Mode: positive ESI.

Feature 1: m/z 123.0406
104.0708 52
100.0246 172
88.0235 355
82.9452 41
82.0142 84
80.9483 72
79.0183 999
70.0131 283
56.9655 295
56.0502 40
Probably not a sample metabolite as such: magnesium adduct ion, MgC4H7N2O+. A better scan would help confirm this. Eluted at 0.9 min.

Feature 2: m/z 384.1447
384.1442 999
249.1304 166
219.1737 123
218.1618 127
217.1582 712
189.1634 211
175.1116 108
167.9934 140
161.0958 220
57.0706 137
No annotation. Eluted at 0.5 min.

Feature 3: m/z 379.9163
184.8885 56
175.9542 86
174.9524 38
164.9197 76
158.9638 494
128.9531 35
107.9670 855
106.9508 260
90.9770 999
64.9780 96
Likely inorganic or metal-containing ion. Eluted at 0.9 min.

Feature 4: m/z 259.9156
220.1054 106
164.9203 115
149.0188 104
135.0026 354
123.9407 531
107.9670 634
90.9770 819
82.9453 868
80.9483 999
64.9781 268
Likely inorganic or metal-containing ion. Eluted at 0.7 min.

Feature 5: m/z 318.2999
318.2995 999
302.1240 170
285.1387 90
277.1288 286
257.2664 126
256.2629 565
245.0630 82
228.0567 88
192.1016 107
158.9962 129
Composition C18H40NO3+; not identified further. Eluted at 1.1 min.

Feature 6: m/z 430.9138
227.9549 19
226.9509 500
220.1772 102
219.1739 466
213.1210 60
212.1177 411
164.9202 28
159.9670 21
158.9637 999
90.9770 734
Probably not a sample metabolite as such: salt cluster ion, C6O6F9Na4+. Eluted at 0.9 min.

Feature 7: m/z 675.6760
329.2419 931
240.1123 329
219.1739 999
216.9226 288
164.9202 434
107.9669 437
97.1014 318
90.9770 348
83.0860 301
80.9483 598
Composition C44H87N2O2+; not identified further. A better scan would help confirm this. Eluted at 0.6 min.

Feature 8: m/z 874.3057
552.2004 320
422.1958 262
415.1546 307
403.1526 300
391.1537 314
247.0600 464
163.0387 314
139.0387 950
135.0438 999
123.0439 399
By mass alone: 139.0387 C7H7O3+, 123.0439 C7H7O2+. Eluted at 1.1 min.

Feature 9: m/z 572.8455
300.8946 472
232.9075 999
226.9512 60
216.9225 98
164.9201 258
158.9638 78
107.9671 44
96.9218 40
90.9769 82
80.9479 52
Likely inorganic or metal-containing ion. Eluted at 0.8 min.

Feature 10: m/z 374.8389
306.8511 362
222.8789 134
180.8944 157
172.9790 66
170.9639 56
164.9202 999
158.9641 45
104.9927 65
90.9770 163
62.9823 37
Likely inorganic or metal-containing ion. Eluted at 0.6 min.

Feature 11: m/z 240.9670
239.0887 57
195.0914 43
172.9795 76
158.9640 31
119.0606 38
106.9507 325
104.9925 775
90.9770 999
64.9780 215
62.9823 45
Probably not a sample metabolite as such: salt cluster ion, C4H5O6Na4+. Eluted at 0.8 min.

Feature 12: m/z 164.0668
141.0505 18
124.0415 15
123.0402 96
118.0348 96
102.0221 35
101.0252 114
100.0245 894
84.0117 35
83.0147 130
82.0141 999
Probably not a sample metabolite as such: magnesium adduct ion, MgC6H10N3O+. Eluted at 0.9 min.

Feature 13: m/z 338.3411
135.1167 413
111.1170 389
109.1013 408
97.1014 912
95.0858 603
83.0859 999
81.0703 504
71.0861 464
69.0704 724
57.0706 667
Peaks explained: 97.1014 C7H13+, 95.0858 C7H11+, 83.0859 C6H11+, 81.0703 C6H9+, 69.0704 C5H9+, 57.0706 C4H9+. Likely the lipid FA 22:1 amide (C22H43NO, [M+H]+). Eluted at 0.6 min.

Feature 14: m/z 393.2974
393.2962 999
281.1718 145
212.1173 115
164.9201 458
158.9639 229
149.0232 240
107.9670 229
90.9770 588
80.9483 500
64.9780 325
Ion formula probably C22H42NaO4+. This spectrum alone may not be enough to confirm it. Much of the strong signal is not assigned to this ion. Eluted at 0.6 min.

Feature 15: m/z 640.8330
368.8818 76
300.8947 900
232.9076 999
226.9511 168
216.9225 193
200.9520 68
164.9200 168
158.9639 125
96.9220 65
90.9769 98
Likely inorganic or metal-containing ion. Eluted at 0.8 min.

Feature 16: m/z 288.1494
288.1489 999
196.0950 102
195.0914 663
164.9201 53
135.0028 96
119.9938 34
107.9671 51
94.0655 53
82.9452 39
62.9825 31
[M+H]+ of C19H17N3; best candidate, uncertain: Triphenylguanidine, c1ccc(N=C(Nc2ccccc2)Nc2ccccc2)cc1. Class: Benzene and substituted derivatives. A better scan would help confirm this. Eluted at 0.6 min.
Ranked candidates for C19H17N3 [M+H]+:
Triphenylguanidine, c1ccc(N=C(Nc2ccccc2)Nc2ccccc2)cc1 0.67
C.I. Basic Red 9, N=C1C=CC(=C(c2ccc(N)cc2)c2ccc(N)cc2)C=C1 0.03
other 0.30

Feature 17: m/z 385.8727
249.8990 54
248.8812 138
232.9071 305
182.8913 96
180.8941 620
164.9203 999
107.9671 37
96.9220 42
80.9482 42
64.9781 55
Likely inorganic or metal-containing ion. Eluted at 0.9 min.

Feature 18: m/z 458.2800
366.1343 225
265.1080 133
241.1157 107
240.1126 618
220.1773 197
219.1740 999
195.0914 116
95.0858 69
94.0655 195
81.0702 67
By mass alone: 95.0858 C7H11+, 94.0655 C6H8N+, 81.0702 C6H9+. Eluted at 0.5 min.

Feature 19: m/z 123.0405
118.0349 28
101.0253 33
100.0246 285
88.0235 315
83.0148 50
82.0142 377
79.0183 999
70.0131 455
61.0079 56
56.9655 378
Probably not a sample metabolite as such: magnesium adduct ion, MgC4H7N2O+. Eluted at 1.0 min.

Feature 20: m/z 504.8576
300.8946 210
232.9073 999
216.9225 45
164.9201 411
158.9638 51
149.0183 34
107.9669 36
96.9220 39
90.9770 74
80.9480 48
Likely inorganic or metal-containing ion. Eluted at 0.8 min.

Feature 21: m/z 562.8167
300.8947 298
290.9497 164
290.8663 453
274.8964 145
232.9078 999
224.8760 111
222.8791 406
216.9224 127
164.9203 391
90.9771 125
Likely inorganic or metal-containing ion. Eluted at 0.9 min.

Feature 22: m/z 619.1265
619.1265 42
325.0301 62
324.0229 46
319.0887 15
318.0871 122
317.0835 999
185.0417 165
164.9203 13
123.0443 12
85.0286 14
Composition C26H28NaO16+; not identified further. Eluted at 1.0 min.

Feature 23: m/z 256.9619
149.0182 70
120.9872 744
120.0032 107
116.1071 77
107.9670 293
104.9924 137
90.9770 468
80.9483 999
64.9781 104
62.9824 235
Likely inorganic or metal-containing ion. Eluted at 0.9 min.

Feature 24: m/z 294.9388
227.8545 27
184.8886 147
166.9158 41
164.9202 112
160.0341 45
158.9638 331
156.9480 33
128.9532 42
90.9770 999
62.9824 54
Likely inorganic or metal-containing ion. Eluted at 0.8 min.

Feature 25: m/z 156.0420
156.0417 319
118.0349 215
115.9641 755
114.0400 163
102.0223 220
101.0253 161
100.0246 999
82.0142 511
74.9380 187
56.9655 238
No annotation. Eluted at 1.1 min.

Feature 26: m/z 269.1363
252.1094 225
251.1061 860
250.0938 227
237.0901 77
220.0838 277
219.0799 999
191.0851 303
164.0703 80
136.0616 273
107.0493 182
Probably not a sample metabolite as such: calcium adduct ion, CaC12H25N2S+. Eluted at 1.0 min.

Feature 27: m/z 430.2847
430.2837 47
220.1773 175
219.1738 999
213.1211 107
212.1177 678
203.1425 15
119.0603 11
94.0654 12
Fragment formulas: 219.1738 C15H23O+, 212.1177 C13H14N3+. Ion formula probably C28H36N3O+. Eluted at 0.5 min.
Ranked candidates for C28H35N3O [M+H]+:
CC(C)(C)c1cc(CNC(=Nc2ccccc2)Nc2ccccc2)cc(C(C)(C)C)c1O (in silico) 0.13
other 0.87

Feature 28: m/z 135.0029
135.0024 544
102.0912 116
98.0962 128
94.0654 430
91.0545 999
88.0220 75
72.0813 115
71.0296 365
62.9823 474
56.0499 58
No annotation. Eluted at 0.7 min.

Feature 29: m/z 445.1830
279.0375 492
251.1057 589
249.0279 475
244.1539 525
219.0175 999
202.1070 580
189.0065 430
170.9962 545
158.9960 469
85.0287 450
By mass alone: 85.0287 C4H5O2+. Eluted at 1.1 min.

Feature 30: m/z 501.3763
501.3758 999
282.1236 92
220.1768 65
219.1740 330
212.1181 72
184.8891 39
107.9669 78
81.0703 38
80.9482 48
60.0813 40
By mass alone: 81.0703 C6H9+, 60.0813 C3H10N+. Eluted at 0.5 min.

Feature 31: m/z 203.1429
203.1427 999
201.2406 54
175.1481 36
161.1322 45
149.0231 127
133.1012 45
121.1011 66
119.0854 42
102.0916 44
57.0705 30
Mass differences fit CO to 175.1481, C2H2O to 161.1322. Assigned ions: 133.1012 C10H13+, 121.1011 C9H13+. Ion formula probably C14H19O+. Eluted at 0.5 min.

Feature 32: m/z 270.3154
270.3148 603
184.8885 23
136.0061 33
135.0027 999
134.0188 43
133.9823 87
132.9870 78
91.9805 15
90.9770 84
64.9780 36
Ion formula probably C18H40N+. Much of the strong signal is not assigned to this ion. Eluted at 0.8 min.

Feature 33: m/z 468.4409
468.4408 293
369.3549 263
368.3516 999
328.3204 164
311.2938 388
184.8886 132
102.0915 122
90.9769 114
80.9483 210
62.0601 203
Fragments: 368.3516 C23H46NO2+, 311.2938 C20H39O2+, 62.0601 C2H8NO+. [M+H]+ of C29H57NO3; a weak lead is CCCCCCCCCCCCCCCCCC(=O)OCCN1C(C)(C)CC(O)CC1(C)C or something close to it. Class: Fatty Acyls. Eluted at 0.6 min.
Ranked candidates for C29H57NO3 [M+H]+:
CCCCCCCCCCCCCCCCCC(=O)OCCN1C(C)(C)CC(O)CC1(C)C 0.35
other 0.65

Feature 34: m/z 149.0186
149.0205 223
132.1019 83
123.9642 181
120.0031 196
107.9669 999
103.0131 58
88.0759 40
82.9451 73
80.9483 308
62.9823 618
Likely inorganic or metal-containing ion. Eluted at 0.6 min.

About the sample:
Sample origin: Nelumbo nucifera
Instrument: Q Exactive
Study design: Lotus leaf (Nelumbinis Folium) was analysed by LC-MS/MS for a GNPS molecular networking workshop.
Material: leaf
Method: Q Exactive
Project: Workshop molecular network
